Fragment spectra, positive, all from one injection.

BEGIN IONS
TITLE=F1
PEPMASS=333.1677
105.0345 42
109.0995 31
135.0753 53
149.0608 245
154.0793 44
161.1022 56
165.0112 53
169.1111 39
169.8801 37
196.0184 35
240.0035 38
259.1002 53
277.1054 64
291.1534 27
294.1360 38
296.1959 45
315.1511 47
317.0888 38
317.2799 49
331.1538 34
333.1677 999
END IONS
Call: Best ion formula, uncertain: C17H26NaO5+. This ion alone may not settle the call. RT 365 s.

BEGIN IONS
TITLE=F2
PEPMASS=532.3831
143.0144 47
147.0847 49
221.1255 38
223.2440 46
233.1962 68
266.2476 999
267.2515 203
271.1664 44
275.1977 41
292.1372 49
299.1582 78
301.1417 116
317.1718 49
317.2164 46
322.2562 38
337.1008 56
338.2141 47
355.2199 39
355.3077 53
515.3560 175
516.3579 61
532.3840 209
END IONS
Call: Mass differences fit NH3 to 515.3560. RT 454 s.

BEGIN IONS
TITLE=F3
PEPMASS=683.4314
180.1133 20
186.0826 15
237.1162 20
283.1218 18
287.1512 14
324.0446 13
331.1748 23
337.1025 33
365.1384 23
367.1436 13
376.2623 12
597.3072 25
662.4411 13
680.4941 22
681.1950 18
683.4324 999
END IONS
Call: Best ion formula, uncertain: C35H64NaO11+. This ion alone may not settle the call. RT 479 s.

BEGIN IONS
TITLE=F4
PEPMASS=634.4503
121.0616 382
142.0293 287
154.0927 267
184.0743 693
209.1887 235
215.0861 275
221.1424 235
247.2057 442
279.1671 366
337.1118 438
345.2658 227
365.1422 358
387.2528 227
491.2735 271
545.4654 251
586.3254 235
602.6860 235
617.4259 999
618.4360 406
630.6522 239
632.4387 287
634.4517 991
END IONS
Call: Mass differences fit NH3 to 617.4259. RT 478 s.

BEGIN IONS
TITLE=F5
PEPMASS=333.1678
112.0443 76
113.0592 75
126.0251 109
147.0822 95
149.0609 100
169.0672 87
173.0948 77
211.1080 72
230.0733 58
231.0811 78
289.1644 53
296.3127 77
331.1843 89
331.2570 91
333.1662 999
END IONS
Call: Best ion formula, uncertain: C17H26NaO5+. This ion alone may not settle the call. RT 332 s.

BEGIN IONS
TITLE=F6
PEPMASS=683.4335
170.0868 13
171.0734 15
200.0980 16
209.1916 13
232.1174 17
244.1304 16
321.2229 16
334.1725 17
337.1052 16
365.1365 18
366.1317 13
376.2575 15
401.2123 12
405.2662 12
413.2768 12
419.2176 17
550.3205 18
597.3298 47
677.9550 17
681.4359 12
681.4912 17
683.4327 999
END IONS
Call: Best ion formula, uncertain: C35H64NaO11+. This ion alone may not settle the call. RT 481 s.

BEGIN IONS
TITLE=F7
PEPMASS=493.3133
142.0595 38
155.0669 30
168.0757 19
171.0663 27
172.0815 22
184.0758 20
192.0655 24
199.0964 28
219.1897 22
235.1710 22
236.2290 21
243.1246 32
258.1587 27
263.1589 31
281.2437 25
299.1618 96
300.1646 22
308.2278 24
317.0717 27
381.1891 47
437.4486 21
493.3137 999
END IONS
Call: Best ion formula, uncertain: C26H46NaO7+. The call may need more than this one scan. RT 451 s.

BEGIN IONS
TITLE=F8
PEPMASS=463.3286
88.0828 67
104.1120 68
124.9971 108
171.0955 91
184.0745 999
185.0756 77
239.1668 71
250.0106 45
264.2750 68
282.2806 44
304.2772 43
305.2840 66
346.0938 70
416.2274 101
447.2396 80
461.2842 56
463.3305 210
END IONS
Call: Likely the lipid SM 18:0;O2 (C23H49N2O6P, [M+H-H2O]+). Confidence 0.79. RT 378 s.
Annotated peaks: m/z 184.0745 C5H15NO4P+; m/z 282.2806 C18H36NO+; m/z 305.2840 C21H37O+; m/z 463.3305 precursor

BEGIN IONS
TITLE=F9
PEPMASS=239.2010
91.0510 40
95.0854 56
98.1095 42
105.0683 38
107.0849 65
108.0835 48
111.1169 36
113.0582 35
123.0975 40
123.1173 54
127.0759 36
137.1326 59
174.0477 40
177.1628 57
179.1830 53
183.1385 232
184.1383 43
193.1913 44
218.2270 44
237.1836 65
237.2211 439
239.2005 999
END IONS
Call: The ion is C15H27O2+. RT 516 s.

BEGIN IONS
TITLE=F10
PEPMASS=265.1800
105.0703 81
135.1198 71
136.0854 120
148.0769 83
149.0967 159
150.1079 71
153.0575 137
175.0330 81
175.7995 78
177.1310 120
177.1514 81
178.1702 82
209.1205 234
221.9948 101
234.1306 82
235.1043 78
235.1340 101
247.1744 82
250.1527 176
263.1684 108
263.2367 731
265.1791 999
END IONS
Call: Best ion formula, uncertain: C16H25O3+. Some main peaks are unassigned, so the spectrum may be mixed. RT 368 s.

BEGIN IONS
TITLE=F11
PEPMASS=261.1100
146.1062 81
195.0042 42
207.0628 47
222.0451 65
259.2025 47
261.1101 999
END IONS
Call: Best ion formula, uncertain: C13H18NaO4+. RT 296 s.

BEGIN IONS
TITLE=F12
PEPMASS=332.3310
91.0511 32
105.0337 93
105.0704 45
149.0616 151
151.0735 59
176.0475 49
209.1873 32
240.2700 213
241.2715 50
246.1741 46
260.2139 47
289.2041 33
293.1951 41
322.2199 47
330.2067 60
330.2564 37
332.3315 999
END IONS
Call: [M]+ of C23H42N: Benzyl-dimethyl-tetradecylammonium, CCCCCCCCCCCCCC[N+](C)(C)Cc1ccccc1, or an isomer much like it. RT 481 s.

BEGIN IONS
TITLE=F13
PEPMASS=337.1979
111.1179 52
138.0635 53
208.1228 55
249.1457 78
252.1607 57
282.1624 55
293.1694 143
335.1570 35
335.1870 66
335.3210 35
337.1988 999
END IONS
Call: Best ion formula, uncertain: C15H25N6O3+. This scan alone may not settle the call. RT 232 s.

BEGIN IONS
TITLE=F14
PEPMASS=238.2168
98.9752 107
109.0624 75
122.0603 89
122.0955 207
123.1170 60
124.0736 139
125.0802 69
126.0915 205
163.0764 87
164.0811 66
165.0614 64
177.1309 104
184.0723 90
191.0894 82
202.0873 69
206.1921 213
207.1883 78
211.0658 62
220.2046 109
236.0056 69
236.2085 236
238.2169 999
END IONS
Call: Mass differences fit CH4O to 206.1921. By mass alone: 123.1170 C9H15+. RT 369 s.

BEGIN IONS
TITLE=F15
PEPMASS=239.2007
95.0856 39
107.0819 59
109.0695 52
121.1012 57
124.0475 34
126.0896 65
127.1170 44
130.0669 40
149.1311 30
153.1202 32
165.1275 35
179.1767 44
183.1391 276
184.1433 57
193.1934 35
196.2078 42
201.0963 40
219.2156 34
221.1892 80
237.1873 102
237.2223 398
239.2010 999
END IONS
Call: C15H27O2+; most likely C15H26O2 as [M+H]+. No structure assigned. RT 515 s.

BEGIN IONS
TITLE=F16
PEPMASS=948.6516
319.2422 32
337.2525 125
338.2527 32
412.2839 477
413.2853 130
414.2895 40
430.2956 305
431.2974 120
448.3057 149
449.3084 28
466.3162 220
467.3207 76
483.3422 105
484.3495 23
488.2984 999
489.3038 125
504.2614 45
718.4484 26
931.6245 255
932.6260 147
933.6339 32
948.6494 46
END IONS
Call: Likely glycocholic acid, CC(CCC(=O)NCC(=O)O)C1CCC2C3C(O)CC4CC(O)CCC4(C)C3CC(O)C12C or a close isomer (C26H43NO6, [2M+NH4]+). This ion alone may not settle the call. Confidence 0.87. RT 337 s.
Annotated peaks: m/z 337.2525 C24H33O+; m/z 483.3422 C26H47N2O6+; m/z 931.6245 C52H87N2O12+; m/z 932.6260 C51H86N3O12+; m/z 948.6494 precursor

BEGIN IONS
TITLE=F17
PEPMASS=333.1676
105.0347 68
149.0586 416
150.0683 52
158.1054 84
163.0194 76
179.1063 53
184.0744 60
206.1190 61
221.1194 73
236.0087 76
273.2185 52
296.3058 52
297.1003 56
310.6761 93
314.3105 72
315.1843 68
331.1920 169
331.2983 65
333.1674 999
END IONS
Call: Best ion formula, uncertain: C17H26NaO5+. This ion alone may not settle the call. RT 424 s.

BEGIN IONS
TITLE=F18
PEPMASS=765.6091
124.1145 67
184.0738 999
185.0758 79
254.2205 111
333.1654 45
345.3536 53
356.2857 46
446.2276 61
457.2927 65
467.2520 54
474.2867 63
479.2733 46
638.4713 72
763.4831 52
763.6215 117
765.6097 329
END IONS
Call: Tentatively the lipid PC 33:0 (C41H82NO8P, [M+NH4]+). This scan alone may not settle the call. Confidence 0.69. RT 521 s.
Annotated peaks: m/z 184.0738 C5H15NO4P+; m/z 345.3536 C25H45+; m/z 457.2927 C21H46O8P+; m/z 765.6097 precursor

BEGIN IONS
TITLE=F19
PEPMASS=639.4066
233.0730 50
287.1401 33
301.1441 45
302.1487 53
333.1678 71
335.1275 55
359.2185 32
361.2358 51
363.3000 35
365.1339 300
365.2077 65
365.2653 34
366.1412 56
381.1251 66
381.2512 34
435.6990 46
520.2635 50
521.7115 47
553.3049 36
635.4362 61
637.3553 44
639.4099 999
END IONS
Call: Best ion formula, uncertain: C33H60NaO10+. This ion alone may not settle the call. RT 474 s.

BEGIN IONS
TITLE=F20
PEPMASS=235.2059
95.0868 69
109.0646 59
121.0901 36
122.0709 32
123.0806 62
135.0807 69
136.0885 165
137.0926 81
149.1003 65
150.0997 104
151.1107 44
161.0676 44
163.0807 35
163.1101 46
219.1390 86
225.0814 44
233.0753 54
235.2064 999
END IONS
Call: Best ion formula, uncertain: C16H27O+. RT 341 s.

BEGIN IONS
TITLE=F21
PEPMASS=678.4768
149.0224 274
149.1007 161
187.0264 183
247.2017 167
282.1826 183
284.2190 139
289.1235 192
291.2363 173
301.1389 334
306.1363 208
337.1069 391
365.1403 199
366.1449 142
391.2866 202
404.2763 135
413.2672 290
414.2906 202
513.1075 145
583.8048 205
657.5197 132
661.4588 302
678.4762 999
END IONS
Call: Best ion formula, uncertain: C35H68NO11+. This scan alone may not settle the call. RT 477 s.

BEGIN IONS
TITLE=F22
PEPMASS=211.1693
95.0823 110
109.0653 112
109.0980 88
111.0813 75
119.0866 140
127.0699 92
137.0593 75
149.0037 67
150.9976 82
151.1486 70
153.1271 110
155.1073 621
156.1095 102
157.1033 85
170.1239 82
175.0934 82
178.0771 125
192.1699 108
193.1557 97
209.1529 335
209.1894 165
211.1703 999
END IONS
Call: C13H23O2+; most likely C13H22O2 as [M+H]+. No structure assigned. RT 433 s.

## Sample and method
Organism or sample type: Tunicata
Instrument: Bruker Maxis qTOF
Preparation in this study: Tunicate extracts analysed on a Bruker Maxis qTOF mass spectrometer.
Method: Bruker Maxis qTOF
Material: tunicate extract
Setting: South Africa marine collection
Title: South African Tunicate Collection
Keywords: Tunicates
MassIVE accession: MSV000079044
